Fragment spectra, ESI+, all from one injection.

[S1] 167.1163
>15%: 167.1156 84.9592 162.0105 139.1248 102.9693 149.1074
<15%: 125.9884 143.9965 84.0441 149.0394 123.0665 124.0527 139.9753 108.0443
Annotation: Ion formula probably C9H15N2O+. This scan alone may not settle the call. Observed at 0.8 min.

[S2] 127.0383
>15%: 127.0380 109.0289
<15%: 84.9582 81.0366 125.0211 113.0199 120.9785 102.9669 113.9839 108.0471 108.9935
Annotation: The ion is C6H7O3+. This scan alone may not settle the call. Observed at 0.8 min.

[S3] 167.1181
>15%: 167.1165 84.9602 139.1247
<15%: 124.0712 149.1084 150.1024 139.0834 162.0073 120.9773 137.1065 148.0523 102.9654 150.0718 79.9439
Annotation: Ion formula probably C9H15N2O+. This scan alone may not settle the call. Observed at 0.8 min.

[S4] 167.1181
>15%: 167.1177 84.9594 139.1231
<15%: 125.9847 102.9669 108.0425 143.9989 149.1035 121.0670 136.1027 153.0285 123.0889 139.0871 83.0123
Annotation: Ion formula probably C9H15N2O+. This scan alone may not settle the call. Observed at 0.8 min.

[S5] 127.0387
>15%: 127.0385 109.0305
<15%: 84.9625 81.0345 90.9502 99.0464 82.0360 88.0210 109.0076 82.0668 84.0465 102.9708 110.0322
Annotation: The ion is C6H7O3+. This scan alone may not settle the call. Observed at 0.8 min.

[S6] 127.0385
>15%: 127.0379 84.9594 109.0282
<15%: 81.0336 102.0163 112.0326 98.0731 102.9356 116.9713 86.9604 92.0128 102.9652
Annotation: The ion is C6H7O3+. This scan alone may not settle the call. Observed at 0.8 min.

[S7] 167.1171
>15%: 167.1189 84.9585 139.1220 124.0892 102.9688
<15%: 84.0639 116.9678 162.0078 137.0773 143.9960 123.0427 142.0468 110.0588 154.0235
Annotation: Ion formula probably C9H15N2O+. This scan alone may not settle the call. Observed at 0.8 min.

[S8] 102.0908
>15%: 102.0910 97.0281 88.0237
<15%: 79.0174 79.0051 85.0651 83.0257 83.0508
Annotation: Ion formula probably C5H12NO+. This scan alone may not settle the call. Much of the strong signal is not assigned to this ion. Observed at 0.8 min.

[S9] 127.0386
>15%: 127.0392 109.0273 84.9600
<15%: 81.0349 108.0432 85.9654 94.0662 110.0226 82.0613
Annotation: The ion is C6H7O3+. Observed at 0.9 min.

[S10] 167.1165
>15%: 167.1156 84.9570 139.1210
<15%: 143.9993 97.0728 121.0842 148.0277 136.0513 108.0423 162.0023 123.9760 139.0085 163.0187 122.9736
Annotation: Ion formula probably C9H15N2O+. This scan alone may not settle the call. Observed at 0.9 min.

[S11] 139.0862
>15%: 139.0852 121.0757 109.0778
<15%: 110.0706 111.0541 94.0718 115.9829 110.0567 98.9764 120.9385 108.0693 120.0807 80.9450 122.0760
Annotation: The ion is C7H11N2O+. This scan alone may not settle the call. Observed at 0.9 min.

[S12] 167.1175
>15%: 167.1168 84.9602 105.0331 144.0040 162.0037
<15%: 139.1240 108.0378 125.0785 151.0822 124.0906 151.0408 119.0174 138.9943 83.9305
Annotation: Ion formula probably C9H15N2O+. This scan alone may not settle the call. Much of the strong signal is not assigned to this ion. Observed at 0.9 min.

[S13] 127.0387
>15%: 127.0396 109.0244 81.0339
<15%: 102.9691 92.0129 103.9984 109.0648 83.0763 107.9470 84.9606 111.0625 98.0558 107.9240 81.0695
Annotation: The ion is C6H7O3+. Observed at 0.9 min.

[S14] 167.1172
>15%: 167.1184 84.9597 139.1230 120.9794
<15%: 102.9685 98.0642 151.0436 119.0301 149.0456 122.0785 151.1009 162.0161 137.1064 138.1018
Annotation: Ion formula probably C9H15N2O+. This scan alone may not settle the call. Much of the strong signal is not assigned to this ion. Observed at 0.9 min.

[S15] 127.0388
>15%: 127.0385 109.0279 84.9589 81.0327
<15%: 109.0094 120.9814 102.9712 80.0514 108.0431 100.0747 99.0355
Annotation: The ion is C6H7O3+. Observed at 0.9 min.

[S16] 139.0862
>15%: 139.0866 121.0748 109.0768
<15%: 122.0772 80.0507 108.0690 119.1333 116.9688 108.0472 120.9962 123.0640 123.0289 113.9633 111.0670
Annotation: Likely formula C7H10N2O ([M+H]+, ion C7H11N2O+). Observed at 1.0 min.
Fragment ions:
  m/z 80.0507 C5H6N+ (loss of C2H5NO)
  m/z 109.0768 C6H9N2+ (loss of CH2O)
  m/z 121.0748 C7H9N2+ (loss of H2O)
  m/z 139.0866 C7H11N2O+ (precursor)
Possible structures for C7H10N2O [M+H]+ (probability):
  0.23 2-(3-methylpyrazin-2-yl)ethanol, Cc1nccnc1CCO
  0.21 2-(6-methylpyrazin-2-yl)ethanol, Cc1cncc(CCO)n1
  0.05 2-(5-methylpyrazin-2-yl)ethanol, Cc1cnc(CCO)cn1
  0.03 3-(2-methyl-1H-imidazol-5-yl)prop-2-en-1-ol, Cc1ncc(C=CCO)[nH]1
  0.48 something else

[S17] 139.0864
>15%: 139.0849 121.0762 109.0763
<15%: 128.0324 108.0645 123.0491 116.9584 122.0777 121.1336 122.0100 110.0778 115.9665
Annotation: Likely formula C7H10N2O ([M+H]+, ion C7H11N2O+). This scan alone may not settle the call. Observed at 1.0 min.
Fragment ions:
  m/z 109.0763 C6H9N2+ (loss of CH2O)
  m/z 121.0762 C7H9N2+ (loss of H2O)
  m/z 139.0849 C7H11N2O+ (precursor)

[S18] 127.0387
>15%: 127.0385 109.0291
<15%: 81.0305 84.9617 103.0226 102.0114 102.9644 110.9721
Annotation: The ion is C6H7O3+. This scan alone may not settle the call. Observed at 1.0 min.

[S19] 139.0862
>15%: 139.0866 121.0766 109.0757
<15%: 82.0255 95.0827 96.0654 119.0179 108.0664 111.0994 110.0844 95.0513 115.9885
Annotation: Likely formula C7H10N2O ([M+H]+, ion C7H11N2O+). Observed at 1.0 min.
Fragment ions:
  m/z 109.0757 C6H9N2+ (loss of CH2O)
  m/z 121.0766 C7H9N2+ (loss of H2O)
  m/z 139.0866 C7H11N2O+ (precursor)
Possible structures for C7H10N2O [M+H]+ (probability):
  0.23 2-(3-methylpyrazin-2-yl)ethanol, Cc1nccnc1CCO
  0.21 2-(6-methylpyrazin-2-yl)ethanol, Cc1cncc(CCO)n1
  0.05 2-(5-methylpyrazin-2-yl)ethanol, Cc1cnc(CCO)cn1
  0.03 3-(2-methyl-1H-imidazol-5-yl)prop-2-en-1-ol, Cc1ncc(C=CCO)[nH]1
  0.48 something else

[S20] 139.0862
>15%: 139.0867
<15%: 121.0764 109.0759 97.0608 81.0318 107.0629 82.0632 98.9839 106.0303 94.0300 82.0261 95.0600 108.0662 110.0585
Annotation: Likely formula C7H10N2O ([M+H]+, ion C7H11N2O+). Observed at 1.1 min.
Fragment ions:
  m/z 81.0318 C5H5O+ (loss of C2H6N2)
  m/z 82.0632 C5H8N+ (loss of C2H3NO)
  m/z 94.0300 C5H4NO+ (loss of C2H7N)
  m/z 95.0600 C5H7N2+ (loss of C2H4O)
  m/z 109.0759 C6H9N2+ (loss of CH2O)
  m/z 110.0585 C6H8NO+ (loss of CH3N)
  m/z 121.0764 C7H9N2+ (loss of H2O)
  m/z 139.0867 C7H11N2O+ (precursor)

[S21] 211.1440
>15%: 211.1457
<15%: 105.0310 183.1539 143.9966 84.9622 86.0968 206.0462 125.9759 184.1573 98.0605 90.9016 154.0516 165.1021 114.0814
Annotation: The ion is C11H19N2O2+. This scan alone may not settle the call. Observed at 1.1 min.

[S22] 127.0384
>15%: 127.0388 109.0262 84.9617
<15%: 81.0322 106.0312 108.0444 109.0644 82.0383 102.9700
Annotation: The ion is C6H7O3+. This scan alone may not settle the call. Observed at 1.1 min.

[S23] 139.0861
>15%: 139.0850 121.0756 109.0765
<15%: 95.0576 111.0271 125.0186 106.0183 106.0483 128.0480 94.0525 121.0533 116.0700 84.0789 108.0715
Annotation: Likely formula C7H10N2O ([M+H]+, ion C7H11N2O+). This scan alone may not settle the call. Observed at 1.1 min.
Fragment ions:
  m/z 84.0789 C5H10N+ (loss of C2HNO)
  m/z 109.0765 C6H9N2+ (loss of CH2O)
  m/z 121.0756 C7H9N2+ (loss of H2O)
  m/z 139.0850 C7H11N2O+ (precursor)

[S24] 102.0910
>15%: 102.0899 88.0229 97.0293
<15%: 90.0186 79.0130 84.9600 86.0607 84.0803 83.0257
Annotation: No confident formula. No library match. Observed at 1.1 min.

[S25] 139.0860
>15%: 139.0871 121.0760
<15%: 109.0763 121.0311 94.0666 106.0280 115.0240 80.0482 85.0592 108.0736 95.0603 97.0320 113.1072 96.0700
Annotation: Likely formula C7H10N2O ([M+H]+, ion C7H11N2O+). This scan alone may not settle the call. Observed at 1.1 min.
Fragment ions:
  m/z 80.0482 C5H6N+ (loss of C2H5NO)
  m/z 94.0666 C6H8N+ (loss of CH3NO)
  m/z 95.0603 C5H7N2+ (loss of C2H4O)
  m/z 109.0763 C6H9N2+ (loss of CH2O)
  m/z 121.0760 C7H9N2+ (loss of H2O)
  m/z 139.0871 C7H11N2O+ (precursor)

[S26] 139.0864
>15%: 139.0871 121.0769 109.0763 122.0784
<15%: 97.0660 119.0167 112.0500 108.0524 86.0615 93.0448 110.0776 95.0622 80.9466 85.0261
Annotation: Likely formula C7H10N2O ([M+H]+, ion C7H11N2O+). This scan alone may not settle the call. Observed at 1.2 min.
Fragment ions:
  m/z 86.0615 C4H8NO+ (loss of C3H3N)
  m/z 93.0448 C5H5N2+ (loss of C2H6O)
  m/z 97.0660 C6H9O+ (loss of CH2N2)
  m/z 109.0763 C6H9N2+ (loss of CH2O)
  m/z 121.0769 C7H9N2+ (loss of H2O)
  m/z 139.0871 C7H11N2O+ (precursor)
Possible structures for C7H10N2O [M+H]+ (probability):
  0.27 2-(3-methylpyrazin-2-yl)ethanol, Cc1nccnc1CCO
  0.19 2-(6-methylpyrazin-2-yl)ethanol, Cc1cncc(CCO)n1
  0.04 2-(5-methylpyrazin-2-yl)ethanol, Cc1cnc(CCO)cn1
  0.03 3-(2-methyl-1H-imidazol-5-yl)prop-2-en-1-ol, Cc1ncc(C=CCO)[nH]1
  0.47 something else

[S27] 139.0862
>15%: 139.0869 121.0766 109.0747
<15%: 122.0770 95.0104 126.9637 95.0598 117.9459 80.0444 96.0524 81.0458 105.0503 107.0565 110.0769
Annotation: Likely formula C7H10N2O ([M+H]+, ion C7H11N2O+). Observed at 1.2 min.
Fragment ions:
  m/z 81.0458 C4H5N2+ (loss of C3H6O)
  m/z 95.0598 C5H7N2+ (loss of C2H4O)
  m/z 109.0747 C6H9N2+ (loss of CH2O)
  m/z 121.0766 C7H9N2+ (loss of H2O)
  m/z 139.0869 C7H11N2O+ (precursor)
Possible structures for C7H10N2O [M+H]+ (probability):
  0.17 1,4,5,6-tetrahydrocyclopenta[d]imidazol-5-ylmethanol, OCC1Cc2nc[nH]c2C1
  0.06 2-(1H-imidazol-2-yl)but-3-en-1-ol, C=CC(CO)c1ncc[nH]1
  0.06 3-(1H-imidazol-2-yl)but-2-en-1-ol, CC(=CCO)c1ncc[nH]1
  0.71 something else

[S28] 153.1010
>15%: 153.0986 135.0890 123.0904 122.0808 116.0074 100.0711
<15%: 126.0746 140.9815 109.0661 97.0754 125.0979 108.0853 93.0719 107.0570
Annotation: Neutral losses: H2O to 135.0890, CH2O to 123.0904. No confident formula. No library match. Observed at 1.2 min.

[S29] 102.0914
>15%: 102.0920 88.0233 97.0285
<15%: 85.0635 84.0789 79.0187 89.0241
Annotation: Neutral losses: NH3 to 85.0635. No confident formula. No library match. Observed at 1.2 min.

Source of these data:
Acquired on: maXis 4G
This injection: run type: blank
Data set: AMG Bloom Attack
Repository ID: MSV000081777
